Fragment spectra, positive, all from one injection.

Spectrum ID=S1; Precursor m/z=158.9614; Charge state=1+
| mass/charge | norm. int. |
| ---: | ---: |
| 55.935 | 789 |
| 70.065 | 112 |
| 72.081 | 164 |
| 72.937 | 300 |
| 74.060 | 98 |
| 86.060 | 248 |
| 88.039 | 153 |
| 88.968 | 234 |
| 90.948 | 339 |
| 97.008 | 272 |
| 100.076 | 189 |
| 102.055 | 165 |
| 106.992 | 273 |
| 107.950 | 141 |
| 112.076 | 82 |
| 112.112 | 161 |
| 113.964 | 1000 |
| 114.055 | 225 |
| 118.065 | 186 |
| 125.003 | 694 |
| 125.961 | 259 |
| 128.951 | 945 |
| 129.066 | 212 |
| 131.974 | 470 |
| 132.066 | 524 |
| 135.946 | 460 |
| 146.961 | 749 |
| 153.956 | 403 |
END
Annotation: Likely inorganic or metal-containing ion. A better scan would help confirm this. Retention 0.5 min.

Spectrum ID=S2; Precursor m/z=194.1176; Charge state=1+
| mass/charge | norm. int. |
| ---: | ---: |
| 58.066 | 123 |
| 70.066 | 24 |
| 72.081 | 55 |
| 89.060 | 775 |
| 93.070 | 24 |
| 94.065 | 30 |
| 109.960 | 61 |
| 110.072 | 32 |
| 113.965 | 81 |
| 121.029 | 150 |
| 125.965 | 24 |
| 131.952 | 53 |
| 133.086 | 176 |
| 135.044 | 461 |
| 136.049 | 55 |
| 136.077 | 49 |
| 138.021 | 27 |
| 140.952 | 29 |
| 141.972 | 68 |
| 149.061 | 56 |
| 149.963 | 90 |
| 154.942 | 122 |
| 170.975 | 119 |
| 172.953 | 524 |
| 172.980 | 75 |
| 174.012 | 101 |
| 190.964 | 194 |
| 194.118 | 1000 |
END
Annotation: C11H16NO2+; most likely C11H15NO2 as [M+H]+. No structure assigned. Retention 0.5 min.
Peaks: 58.066 C3H8N+ loss of C8H8O2; 72.081 C4H10N+ loss of C7H6O2; 121.029 C7H5O2+ loss of C4H11N; 135.044 C8H7O2+ loss of C3H9N; 194.118 precursor

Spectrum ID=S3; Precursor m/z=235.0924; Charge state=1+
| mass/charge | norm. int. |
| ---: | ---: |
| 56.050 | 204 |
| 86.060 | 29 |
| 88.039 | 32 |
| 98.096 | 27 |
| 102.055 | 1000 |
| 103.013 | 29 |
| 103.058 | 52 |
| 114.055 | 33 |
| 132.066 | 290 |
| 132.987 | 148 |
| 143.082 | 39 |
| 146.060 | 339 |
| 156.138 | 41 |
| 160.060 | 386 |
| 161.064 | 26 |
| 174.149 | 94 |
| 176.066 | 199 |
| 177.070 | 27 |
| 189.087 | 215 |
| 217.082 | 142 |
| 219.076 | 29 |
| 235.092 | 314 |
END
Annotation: Tentatively Ethylenediaminetriacetic acid, O=C(O)CNCCN(CC(=O)O)CC(=O)O (C8H14N2O6, [M+H]+). Retention 0.3 min.
Ranked candidates for C8H14N2O6 [M+H]+: Ethylenediaminetriacetic acid, O=C(O)CNCCN(CC(=O)O)CC(=O)O 0.68; none of these 0.32
Peaks: 56.050 C3H6N+ loss of C5H9NO6; 102.055 C4H8NO2+ loss of C4H7NO4; 132.066 C5H10NO3+ loss of C3H5NO3; 132.987 C2HN2O5+ loss of C6H14O; 160.060 C6H10NO4+ loss of C2H5NO2; 189.087 C7H13N2O4+ loss of CH2O2; 217.082 C8H13N2O5+ loss of H2O; 235.092 precursor

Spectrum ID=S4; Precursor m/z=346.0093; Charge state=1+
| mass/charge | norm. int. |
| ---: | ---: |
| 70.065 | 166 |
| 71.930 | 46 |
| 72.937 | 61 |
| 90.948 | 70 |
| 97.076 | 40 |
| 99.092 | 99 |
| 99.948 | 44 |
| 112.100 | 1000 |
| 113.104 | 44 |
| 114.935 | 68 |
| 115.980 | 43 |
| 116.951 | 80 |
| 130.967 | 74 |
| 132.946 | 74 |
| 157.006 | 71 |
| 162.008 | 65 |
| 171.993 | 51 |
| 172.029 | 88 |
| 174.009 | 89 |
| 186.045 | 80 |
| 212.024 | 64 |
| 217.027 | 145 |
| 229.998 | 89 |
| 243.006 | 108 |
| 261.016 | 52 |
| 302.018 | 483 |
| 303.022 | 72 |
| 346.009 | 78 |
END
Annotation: Precursor loses CO2 to 302.018. Low-mass fragments fit 99.092 C5H11N2+, 70.065 C4H8N+. Retention 0.5 min.

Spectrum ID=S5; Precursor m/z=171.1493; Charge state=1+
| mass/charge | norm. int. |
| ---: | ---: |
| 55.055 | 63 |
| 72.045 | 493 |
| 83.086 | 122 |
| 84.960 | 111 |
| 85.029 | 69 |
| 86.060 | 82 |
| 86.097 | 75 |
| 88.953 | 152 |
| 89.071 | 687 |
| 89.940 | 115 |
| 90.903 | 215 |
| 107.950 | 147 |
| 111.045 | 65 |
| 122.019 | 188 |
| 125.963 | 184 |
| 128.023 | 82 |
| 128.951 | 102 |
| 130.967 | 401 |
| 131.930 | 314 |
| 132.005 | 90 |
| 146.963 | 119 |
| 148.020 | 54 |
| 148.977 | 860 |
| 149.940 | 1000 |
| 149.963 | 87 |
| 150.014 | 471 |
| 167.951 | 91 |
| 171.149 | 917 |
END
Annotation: Composition C9H19N2O+; not identified further. A better scan would help confirm this. Some main peaks are unassigned, so the spectrum may be mixed. Retention 0.5 min.

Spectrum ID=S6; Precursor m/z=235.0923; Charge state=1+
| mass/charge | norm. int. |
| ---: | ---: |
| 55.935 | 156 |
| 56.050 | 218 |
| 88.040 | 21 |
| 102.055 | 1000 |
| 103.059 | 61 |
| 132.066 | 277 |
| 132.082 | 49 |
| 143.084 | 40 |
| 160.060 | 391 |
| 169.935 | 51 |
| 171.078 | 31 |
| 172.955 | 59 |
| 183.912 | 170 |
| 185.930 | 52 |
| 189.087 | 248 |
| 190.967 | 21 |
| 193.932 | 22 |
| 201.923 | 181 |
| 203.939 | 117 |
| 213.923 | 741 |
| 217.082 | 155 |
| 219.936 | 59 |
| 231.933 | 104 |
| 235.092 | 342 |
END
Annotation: Likely Ethylenediaminetriacetic acid, O=C(O)CNCCN(CC(=O)O)CC(=O)O (C8H14N2O6, [M+H]+). Retention 0.9 min.
Ranked candidates for C8H14N2O6 [M+H]+: Ethylenediaminetriacetic acid, O=C(O)CNCCN(CC(=O)O)CC(=O)O 0.72; none of these 0.28
Peaks: 56.050 C3H6N+ loss of C5H9NO6; 102.055 C4H8NO2+ from *CCNCC(=O)O; 132.066 C5H10NO3+ loss of C3H5NO3; 160.060 C6H10NO4+ from *CCN(CC(=O)O)CC(=O)O; 189.087 C7H13N2O4+ loss of CH2O2; 217.082 C8H13N2O5+ loss of H2O; 235.092 precursor

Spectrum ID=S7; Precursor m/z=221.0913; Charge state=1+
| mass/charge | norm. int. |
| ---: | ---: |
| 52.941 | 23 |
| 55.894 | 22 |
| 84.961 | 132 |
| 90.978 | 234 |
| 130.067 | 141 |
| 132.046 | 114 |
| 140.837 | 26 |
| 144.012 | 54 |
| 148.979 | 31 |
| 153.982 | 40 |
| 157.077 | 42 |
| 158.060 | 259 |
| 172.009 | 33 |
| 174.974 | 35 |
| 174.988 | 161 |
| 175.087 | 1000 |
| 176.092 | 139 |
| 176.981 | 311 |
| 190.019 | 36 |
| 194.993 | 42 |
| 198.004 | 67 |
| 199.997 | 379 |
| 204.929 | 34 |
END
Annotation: Ion formula probably C11H13N2O3+. A better scan would help confirm this. Some main peaks are unassigned, so the spectrum may be mixed. Retention 0.8 min.

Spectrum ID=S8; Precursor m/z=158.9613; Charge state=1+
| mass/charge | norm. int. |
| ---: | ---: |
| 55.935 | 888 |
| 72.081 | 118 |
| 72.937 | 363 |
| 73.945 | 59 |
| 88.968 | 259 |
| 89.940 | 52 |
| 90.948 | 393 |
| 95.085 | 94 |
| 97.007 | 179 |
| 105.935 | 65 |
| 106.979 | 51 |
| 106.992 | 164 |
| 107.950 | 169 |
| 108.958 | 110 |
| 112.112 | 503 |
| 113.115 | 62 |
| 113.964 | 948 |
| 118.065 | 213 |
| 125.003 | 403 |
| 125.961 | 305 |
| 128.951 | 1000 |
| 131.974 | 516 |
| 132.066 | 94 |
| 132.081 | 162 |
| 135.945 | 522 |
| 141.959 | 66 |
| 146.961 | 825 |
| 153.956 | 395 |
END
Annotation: Likely inorganic or metal-containing ion. Retention 0.8 min.

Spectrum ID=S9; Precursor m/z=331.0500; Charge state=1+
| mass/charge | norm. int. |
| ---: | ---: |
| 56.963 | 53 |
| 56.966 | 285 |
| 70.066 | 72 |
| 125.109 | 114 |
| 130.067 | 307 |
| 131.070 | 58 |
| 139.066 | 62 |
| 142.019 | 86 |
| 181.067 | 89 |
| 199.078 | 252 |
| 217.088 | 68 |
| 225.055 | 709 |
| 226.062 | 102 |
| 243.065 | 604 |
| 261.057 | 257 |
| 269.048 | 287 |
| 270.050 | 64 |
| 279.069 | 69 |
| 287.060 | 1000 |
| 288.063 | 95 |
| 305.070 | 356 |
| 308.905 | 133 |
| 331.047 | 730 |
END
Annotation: Probably not a sample metabolite as such: calcium adduct ion, CaC15H15O6+. A better scan would help confirm this. Retention 0.7 min.

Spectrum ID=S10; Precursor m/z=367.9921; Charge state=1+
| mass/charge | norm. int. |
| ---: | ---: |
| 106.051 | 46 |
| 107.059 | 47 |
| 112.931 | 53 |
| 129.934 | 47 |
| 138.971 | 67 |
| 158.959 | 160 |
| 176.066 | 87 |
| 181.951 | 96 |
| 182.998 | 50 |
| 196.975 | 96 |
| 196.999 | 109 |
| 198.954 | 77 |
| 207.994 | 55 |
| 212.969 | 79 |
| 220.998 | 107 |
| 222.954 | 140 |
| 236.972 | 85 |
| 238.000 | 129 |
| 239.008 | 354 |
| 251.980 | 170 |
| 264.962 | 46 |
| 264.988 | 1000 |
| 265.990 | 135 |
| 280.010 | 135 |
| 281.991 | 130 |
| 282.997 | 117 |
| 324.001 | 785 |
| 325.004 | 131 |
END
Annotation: Likely metal adduct ion. Retention 0.4 min.

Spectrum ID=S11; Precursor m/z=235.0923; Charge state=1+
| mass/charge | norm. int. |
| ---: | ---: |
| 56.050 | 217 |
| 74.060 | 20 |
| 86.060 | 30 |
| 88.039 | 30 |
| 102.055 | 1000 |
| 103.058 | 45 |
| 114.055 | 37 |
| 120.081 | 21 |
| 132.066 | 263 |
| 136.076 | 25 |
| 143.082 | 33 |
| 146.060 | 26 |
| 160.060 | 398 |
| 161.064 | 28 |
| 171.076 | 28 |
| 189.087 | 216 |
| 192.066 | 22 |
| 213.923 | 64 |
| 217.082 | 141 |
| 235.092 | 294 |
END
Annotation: Likely Ethylenediaminetriacetic acid, O=C(O)CNCCN(CC(=O)O)CC(=O)O (C8H14N2O6, [M+H]+). Likely class: Carboxylic acids and derivatives. Retention 0.5 min.
Ranked candidates for C8H14N2O6 [M+H]+: Ethylenediaminetriacetic acid, O=C(O)CNCCN(CC(=O)O)CC(=O)O 0.71; none of these 0.29
Peaks: 56.050 C3H6N+ loss of C5H9NO6; 102.055 C4H8NO2+ from *CCNCC(=O)O; 132.066 C5H10NO3+ loss of C3H5NO3; 160.060 C6H10NO4+ from *CCN(CC(=O)O)CC(=O)O; 189.087 C7H13N2O4+ loss of CH2O2; 217.082 C8H13N2O5+ loss of H2O; 235.092 precursor

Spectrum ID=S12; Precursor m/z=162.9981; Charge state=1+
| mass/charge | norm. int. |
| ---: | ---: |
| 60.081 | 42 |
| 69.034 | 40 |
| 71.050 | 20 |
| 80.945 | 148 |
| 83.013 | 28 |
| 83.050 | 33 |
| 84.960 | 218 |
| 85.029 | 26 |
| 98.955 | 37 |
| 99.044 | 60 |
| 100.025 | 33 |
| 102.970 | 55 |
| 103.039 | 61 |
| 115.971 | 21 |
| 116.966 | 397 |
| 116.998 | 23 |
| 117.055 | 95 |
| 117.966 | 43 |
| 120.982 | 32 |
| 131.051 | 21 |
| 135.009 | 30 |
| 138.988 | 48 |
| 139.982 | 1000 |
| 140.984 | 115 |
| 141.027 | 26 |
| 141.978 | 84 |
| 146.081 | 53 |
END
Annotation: Likely inorganic or metal-containing ion. A better scan would help confirm this. Retention 0.8 min.

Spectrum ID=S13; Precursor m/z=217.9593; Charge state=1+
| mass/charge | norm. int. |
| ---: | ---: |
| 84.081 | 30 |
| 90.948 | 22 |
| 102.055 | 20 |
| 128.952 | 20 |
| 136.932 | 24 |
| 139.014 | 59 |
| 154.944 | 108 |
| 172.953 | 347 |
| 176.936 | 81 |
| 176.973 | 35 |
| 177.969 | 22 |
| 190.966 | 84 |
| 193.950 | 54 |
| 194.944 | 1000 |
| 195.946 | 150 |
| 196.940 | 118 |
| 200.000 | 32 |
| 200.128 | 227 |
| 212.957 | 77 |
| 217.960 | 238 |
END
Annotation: Likely inorganic or metal-containing ion. Retention 0.8 min.

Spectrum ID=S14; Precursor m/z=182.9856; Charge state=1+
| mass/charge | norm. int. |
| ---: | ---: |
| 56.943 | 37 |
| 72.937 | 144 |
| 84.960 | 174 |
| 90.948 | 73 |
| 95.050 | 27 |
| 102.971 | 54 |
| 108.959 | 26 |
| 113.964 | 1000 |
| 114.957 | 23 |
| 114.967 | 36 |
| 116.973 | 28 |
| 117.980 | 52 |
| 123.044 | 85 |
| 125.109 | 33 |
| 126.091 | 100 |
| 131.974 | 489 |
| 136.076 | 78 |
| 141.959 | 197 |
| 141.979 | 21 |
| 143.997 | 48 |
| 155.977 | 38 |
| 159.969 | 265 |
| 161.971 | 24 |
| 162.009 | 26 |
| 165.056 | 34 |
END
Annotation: Likely inorganic or metal-containing ion. Retention 0.6 min.

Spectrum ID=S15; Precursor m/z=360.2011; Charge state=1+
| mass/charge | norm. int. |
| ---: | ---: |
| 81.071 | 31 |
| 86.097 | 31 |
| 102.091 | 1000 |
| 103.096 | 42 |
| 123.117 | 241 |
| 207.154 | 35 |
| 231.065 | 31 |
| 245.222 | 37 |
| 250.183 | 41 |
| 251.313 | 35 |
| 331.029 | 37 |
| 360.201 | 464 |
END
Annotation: C17H30NO7+; most likely C17H29NO7 as [M+H]+. No structure assigned. Retention 0.6 min.
Ranked candidates for C17H29NO7 [M+H]+: CC1(C)CC(OC(=O)CC(CC(=O)O)C(=O)O)CC(C)(C)N1CCO (in silico) 0.13; none of these 0.87
Peaks: 102.091 C5H12NO+; 123.117 C9H15+; 360.201 precursor

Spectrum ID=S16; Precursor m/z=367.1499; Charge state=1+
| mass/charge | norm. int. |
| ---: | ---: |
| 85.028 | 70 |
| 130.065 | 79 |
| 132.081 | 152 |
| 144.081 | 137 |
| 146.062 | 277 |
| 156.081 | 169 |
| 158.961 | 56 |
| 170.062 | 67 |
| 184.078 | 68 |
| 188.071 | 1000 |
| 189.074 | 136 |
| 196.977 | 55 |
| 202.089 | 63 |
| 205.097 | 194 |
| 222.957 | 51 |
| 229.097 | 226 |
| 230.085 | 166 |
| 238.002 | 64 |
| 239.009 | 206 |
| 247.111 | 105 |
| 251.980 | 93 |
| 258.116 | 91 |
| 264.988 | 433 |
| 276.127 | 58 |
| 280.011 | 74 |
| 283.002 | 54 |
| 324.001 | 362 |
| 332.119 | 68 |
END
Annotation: Tentatively Tryptophan 2-C-mannoside, NC(Cc1c(C2OC(CO)C(O)C(O)C2O)[nH]c2ccccc12)C(=O)O (C17H22N2O7, [M+H]+). Retention 0.6 min.
Ranked candidates for C17H22N2O7 [M+H]+: Tryptophan 2-C-mannoside, NC(Cc1c(C2OC(CO)C(O)C(O)C2O)[nH]c2ccccc12)C(=O)O 0.54; 1-beta-D-Glucopyranosyl-L-tryptophan, NC(Cc1cn(C2OC(CO)C(O)C(O)C2O)c2ccccc12)C(=O)O 0.17; none of these 0.29
Peaks: 85.028 C4H5O2+; 130.065 C9H8N+; 132.081 C9H10N+; 144.081 C10H10N+; 156.081 C11H10N+; 188.071 C11H10NO2+ loss of C6H13NO5; 205.097 C11H13N2O2+ loss of C6H10O5; 229.097 C13H13N2O2+ loss of C4H10O5; 230.085 C16H10N2+•

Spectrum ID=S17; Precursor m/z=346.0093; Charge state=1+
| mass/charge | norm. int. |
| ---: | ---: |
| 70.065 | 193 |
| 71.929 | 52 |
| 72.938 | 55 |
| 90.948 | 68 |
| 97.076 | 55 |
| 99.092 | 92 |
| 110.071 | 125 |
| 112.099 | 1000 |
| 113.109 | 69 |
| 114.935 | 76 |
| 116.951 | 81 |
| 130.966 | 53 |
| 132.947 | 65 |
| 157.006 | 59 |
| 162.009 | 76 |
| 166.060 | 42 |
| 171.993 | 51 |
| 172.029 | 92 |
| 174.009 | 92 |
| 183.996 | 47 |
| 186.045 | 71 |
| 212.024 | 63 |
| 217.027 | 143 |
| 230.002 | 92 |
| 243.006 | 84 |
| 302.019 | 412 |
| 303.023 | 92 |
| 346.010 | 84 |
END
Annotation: Precursor loses CO2 to 302.019. Low-mass fragments fit 99.092 C5H11N2+, 97.076 C5H9N2+, 70.065 C4H8N+. Retention 0.4 min.

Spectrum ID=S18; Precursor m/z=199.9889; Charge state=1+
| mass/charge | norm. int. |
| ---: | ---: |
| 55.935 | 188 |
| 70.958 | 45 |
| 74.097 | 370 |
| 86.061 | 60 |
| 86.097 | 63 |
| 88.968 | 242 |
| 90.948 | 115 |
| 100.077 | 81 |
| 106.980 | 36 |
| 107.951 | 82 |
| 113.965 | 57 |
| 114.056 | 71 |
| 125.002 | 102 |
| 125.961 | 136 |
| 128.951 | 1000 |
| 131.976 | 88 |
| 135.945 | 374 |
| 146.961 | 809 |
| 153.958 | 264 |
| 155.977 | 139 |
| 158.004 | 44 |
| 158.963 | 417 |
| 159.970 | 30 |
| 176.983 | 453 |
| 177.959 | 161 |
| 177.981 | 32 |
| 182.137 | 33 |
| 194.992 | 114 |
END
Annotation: Likely inorganic or metal-containing ion. Retention 0.6 min.

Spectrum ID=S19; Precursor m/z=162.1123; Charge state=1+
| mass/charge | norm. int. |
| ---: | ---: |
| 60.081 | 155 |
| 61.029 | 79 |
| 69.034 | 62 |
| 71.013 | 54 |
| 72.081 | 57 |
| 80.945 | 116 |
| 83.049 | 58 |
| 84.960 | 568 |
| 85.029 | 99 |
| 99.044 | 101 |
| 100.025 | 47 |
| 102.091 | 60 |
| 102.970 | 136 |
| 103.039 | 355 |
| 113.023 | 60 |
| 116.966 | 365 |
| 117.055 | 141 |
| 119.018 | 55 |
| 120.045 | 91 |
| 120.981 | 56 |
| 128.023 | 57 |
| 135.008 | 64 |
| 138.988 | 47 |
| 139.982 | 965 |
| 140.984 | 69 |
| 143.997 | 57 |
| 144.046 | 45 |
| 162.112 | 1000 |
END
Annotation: Composition C7H16NO3+; not identified further. Some main peaks are unassigned, so the spectrum may be mixed. Retention 0.6 min.

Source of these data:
Species: Homo sapiens
Instrument: Q Exactive
Preparation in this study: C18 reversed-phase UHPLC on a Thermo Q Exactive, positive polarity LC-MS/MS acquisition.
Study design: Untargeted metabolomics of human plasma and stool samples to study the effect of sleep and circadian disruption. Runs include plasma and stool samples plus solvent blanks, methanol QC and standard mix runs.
Method: C18 RP-UHPLC, positive mode, Q Exactive
Material: blood plasma
Title: ONR HumanStudy
